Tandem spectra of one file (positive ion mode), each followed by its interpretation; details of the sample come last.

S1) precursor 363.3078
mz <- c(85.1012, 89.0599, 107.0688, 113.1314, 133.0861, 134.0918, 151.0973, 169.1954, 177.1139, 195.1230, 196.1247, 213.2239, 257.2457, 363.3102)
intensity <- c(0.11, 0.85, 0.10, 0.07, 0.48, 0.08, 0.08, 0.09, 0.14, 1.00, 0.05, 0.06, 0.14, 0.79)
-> Fragments with one fitting formula: 169.1954 C12H25+, 133.0861 C6H13O3+, 89.0599 C4H9O2+, 85.1012 C6H13+. Possible markers: 133.0861 (polyethylene glycol unit), 89.0599 (polyethylene glycol unit). RT = 6.5 min

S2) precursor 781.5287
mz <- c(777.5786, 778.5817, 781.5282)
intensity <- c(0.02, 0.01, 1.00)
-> Best ion formula, uncertain: C38H78NaO14+. This ion alone may not settle the call. RT = 6.3 min

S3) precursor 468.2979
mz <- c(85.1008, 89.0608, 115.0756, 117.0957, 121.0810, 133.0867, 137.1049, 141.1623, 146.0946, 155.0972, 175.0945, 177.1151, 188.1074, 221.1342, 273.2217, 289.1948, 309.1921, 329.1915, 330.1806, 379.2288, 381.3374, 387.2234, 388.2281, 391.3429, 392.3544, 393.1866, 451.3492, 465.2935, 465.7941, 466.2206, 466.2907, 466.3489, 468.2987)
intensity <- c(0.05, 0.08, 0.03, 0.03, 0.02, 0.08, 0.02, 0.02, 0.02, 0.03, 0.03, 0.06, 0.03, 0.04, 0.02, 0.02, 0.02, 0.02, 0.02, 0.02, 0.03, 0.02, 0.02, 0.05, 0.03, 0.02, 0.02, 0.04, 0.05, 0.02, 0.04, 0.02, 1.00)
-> Fragments with one fitting formula: 115.0756 C6H11O2+, 85.1008 C6H13+. RT = 6.3 min

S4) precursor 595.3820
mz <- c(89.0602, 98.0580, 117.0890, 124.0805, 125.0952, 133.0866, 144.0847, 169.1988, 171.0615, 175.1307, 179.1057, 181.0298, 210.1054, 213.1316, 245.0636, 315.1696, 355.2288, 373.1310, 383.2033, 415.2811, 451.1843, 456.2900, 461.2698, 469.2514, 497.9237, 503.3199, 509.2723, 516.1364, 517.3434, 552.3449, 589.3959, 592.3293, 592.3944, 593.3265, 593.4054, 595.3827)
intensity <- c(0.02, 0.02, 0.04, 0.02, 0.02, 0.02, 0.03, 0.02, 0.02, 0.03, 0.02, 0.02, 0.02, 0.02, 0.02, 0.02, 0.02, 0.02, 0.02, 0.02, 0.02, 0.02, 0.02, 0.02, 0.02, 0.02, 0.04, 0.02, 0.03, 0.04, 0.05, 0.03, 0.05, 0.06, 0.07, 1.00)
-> Best ion formula, uncertain: C33H55O9+. This scan alone may not settle the call. RT = 6.2 min

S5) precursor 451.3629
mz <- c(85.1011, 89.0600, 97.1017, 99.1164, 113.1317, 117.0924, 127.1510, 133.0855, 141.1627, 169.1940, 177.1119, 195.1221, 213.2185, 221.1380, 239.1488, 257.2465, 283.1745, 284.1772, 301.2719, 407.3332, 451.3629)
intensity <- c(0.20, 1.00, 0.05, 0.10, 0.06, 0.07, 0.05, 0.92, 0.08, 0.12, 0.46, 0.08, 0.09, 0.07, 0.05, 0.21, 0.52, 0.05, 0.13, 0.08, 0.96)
annotation <- c("C6H13+", NA, "C7H13+", "C7H15+", "C8H17+", NA, NA, NA, "C10H21+", "C12H25+", NA, "C8H19O5+", NA, NA, "C10H23O6+", "C16H33O2+ loss of C8H18O5", "C12H27O7+ loss of C12H24", NA, "C18H37O3+ loss of C6H14O4", NA, "C24H51O7+ (precursor)")
-> Tentatively Hexaethylene glycol monododecyl ether, CCCCCCCCCCCCOCCOCCOCCOCCOCCOCCO or a related isomer (C24H50O7, [M+H]+). Likely class: Organooxygen compounds. RT = 6.4 min.
Possible structures for C24H50O7 [M+H]+ (probability): Hexaethylene glycol monododecyl ether, CCCCCCCCCCCCOCCOCCOCCOCCOCCOCCO (54%); something else (46%)

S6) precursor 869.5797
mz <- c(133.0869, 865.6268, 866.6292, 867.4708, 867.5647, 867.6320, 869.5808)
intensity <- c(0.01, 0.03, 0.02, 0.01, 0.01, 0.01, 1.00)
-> Best ion formula, uncertain: C42H86NaO16+. This ion alone may not settle the call. RT = 6.3 min

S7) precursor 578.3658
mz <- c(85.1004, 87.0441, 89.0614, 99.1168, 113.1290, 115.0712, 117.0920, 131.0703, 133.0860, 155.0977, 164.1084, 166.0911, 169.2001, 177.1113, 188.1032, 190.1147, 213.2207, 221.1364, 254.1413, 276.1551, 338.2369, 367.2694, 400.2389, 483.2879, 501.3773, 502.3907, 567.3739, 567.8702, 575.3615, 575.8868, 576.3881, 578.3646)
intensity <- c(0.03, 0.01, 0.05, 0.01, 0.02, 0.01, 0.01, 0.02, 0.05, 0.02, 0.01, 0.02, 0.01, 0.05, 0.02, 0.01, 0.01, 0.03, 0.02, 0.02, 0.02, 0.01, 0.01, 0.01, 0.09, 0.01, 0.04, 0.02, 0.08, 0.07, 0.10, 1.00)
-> Fragments with one fitting formula: 133.0860 C6H13O3+, 131.0703 C6H11O3+, 99.1168 C7H15+, 87.0441 C4H7O2+, 85.1004 C6H13+. Possible markers: 133.0860 (polyethylene glycol unit). RT = 6.3 min

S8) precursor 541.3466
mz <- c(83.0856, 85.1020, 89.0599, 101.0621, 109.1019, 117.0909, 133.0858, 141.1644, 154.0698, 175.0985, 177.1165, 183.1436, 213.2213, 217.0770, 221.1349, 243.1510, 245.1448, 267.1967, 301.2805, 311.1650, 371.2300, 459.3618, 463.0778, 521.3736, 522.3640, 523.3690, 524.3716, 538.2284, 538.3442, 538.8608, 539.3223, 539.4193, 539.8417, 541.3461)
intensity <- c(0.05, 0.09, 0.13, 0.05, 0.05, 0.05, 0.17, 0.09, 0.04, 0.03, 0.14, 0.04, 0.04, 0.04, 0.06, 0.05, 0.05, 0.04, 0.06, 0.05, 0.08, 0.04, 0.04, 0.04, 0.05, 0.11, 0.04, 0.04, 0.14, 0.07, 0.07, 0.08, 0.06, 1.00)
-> Fragments with one fitting formula: 133.0858 C6H13O3+, 117.0909 C6H13O2+, 89.0599 C4H9O2+, 83.0856 C6H11+. Possible markers: 133.0858 (polyethylene glycol unit), 89.0599 (polyethylene glycol unit). RT = 6.5 min

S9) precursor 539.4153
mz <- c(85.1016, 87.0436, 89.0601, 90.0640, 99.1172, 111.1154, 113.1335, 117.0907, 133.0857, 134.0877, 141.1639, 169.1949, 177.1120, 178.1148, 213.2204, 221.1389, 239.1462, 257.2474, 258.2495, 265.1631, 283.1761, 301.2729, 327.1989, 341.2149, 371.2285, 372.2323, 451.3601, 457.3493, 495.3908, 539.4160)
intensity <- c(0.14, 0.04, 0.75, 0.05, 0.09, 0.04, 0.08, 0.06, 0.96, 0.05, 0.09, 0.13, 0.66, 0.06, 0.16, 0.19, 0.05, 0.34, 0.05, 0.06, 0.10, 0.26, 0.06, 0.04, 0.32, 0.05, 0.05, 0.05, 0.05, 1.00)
annotation <- c("C6H13+", "C4H7O2+", "C4H9O2+", NA, "C7H15+", NA, NA, "C6H13O2+", "C6H13O3+", NA, "C10H21+", "C12H25+", "C8H17O4+", NA, "C14H29O+", "C10H21O5+", NA, "C16H33O2+", NA, "C12H25O6+", NA, "C18H37O3+", NA, "C15H33O8+ loss of C13H26O", "C16H35O9+ loss of C12H24", NA, "C24H51O7+ loss of C4H8O2", NA, NA, "C28H59O9+ (precursor)")
-> Tentatively Octaethylene glycol monododecyl ether, CCCCCCCCCCCCOCCOCCOCCOCCOCCOCCOCCOCCO or a related isomer (C28H58O9, [M+H]+). Likely class: Organooxygen compounds. RT = 6.4 min.
Possible structures for C28H58O9 [M+H]+ (probability): Octaethylene glycol monododecyl ether, CCCCCCCCCCCCOCCOCCOCCOCCOCCOCCOCCOCCO (51%); something else (49%)

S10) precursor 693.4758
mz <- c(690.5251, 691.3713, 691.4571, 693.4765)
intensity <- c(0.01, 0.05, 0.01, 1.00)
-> The ion is C34H70NaO12+. This ion alone may not settle the call. RT = 6.3 min

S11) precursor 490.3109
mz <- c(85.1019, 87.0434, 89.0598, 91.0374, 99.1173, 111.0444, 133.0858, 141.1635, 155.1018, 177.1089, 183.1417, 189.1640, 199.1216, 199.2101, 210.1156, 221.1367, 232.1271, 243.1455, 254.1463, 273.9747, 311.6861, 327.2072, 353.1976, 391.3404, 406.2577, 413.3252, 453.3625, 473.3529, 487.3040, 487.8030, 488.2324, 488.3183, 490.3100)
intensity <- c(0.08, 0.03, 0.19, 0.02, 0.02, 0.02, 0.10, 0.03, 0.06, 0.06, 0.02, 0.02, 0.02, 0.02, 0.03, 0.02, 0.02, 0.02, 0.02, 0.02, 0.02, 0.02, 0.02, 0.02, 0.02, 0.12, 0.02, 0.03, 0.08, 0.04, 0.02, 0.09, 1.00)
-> Fragments with one fitting formula: 141.1635 C10H21+, 133.0858 C6H13O3+, 111.0444 C6H7O2+, 99.1173 C7H15+, 89.0598 C4H9O2+, 87.0434 C4H7O2+. Possible markers: 133.0858 (polyethylene glycol unit), 89.0598 (polyethylene glycol unit). RT = 6.3 min

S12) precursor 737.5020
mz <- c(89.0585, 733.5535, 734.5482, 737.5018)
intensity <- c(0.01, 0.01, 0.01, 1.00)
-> Best ion formula, uncertain: C36H74NaO13+. This scan alone may not settle the call. RT = 6.4 min

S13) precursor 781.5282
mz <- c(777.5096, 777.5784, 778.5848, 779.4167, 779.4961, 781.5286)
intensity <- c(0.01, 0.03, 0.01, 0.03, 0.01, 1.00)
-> Best ion formula, uncertain: C38H78NaO14+. This ion alone may not settle the call. RT = 6.3 min

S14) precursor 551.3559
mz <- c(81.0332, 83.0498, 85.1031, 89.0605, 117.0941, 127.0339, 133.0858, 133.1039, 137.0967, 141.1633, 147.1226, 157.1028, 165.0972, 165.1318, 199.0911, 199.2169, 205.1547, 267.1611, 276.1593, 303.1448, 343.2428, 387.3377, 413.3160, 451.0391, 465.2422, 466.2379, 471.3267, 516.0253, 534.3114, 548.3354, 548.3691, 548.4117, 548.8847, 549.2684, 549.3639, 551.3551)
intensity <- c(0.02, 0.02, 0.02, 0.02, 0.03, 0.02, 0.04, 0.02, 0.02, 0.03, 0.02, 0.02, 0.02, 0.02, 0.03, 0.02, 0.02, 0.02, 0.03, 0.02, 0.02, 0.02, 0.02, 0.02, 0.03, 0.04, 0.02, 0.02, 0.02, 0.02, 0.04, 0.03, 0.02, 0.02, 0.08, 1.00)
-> Best ion formula, uncertain: C29H52NaO8+. This ion alone may not settle the call. RT = 6.2 min

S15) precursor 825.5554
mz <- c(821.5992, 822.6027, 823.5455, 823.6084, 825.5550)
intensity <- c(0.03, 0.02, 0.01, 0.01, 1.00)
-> Best ion formula, uncertain: C40H82NaO15+. This ion alone may not settle the call. RT = 6.3 min

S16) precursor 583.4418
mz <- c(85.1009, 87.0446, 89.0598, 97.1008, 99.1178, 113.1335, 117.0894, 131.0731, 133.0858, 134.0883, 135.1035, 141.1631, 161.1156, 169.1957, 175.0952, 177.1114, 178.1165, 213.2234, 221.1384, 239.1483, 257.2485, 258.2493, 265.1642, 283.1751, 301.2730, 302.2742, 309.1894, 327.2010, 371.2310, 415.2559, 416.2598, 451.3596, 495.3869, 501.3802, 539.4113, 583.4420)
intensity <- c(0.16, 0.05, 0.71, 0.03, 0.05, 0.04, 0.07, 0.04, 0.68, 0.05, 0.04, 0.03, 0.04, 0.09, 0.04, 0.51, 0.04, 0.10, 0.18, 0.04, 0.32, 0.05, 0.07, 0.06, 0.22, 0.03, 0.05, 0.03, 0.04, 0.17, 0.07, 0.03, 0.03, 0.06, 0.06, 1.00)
annotation <- c("C6H13+", "C4H7O2+", "C4H9O2+", "C7H13+", NA, NA, NA, NA, "C6H13O3+", NA, NA, "C10H21+", NA, "C12H25+", "C8H15O4+", "C8H17O4+", NA, NA, "C10H21O5+", "C10H23O6+", NA, NA, "C12H25O6+", "C12H27O7+", "C18H37O3+", NA, "C14H29O7+", "C14H31O8+", NA, NA, NA, NA, "C26H55O8+ loss of C4H8O2", NA, NA, "C30H63O10+ (precursor)")
-> Tentatively Polidocanol, CCCCCCCCCCCCOCCOCCOCCOCCOCCOCCOCCOCCOCCO or a related isomer (C30H62O10, [M+H]+). Likely class: Organooxygen compounds. RT = 6.4 min.
Possible structures for C30H62O10 [M+H]+ (probability): Polidocanol, CCCCCCCCCCCCOCCOCCOCCOCCOCCOCCOCCOCCOCCO (58%); something else (42%)
